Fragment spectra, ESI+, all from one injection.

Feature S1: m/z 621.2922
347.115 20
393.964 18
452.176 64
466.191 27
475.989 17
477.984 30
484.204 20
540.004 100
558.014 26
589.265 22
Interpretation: Mass differences fit CH4O to 589.265. RT = 235 s

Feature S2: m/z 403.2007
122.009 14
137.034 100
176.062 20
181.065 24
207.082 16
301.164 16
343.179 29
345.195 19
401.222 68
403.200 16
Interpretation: Mass differences fit C2H4O2 to 343.179. RT = 236 s

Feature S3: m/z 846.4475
119.058 41
120.062 4
129.028 2
135.055 15
147.041 2
281.125 10
415.205 36 C31H27O+
416.208 9
437.187 100 C18H31NO11+•
438.191 11
Interpretation: Ion formula probably C48H64NO12+. This ion alone may not settle the call. Confidence 0.73. RT = 274 s

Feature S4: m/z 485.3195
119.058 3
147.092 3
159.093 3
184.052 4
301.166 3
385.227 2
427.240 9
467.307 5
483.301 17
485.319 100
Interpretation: Mass differences fit H2O to 467.307. RT = 253 s

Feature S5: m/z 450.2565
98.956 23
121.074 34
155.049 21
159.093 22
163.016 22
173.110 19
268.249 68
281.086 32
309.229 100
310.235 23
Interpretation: No confident match or formula. RT = 271 s

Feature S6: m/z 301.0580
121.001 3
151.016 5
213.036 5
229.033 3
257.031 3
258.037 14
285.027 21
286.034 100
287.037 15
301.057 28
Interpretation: Formula candidates: C10H13ClF3N2O3+ (score 0.24, explains 61%). RT = 228 s

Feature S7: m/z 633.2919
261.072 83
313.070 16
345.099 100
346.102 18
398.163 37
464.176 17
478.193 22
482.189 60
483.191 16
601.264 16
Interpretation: Mass differences fit CH4O to 601.264. RT = 253 s

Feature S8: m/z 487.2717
119.056 11
329.090 10
367.219 11
384.243 10 C26H30N3+
409.233 10
427.250 100 C27H31N4O+
428.248 31
429.254 39 C28H33N2O2+
485.293 61
487.272 50 precursor
Interpretation: Ion formula probably C29H35N4O3+. Confidence 0.60. RT = 235 s

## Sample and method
Sample origin: Bolbitius titubans
Acquired on: impact HD
Run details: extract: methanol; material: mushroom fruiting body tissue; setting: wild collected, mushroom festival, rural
Data set: Mount Pisgah Mushrooms 2019 Samples
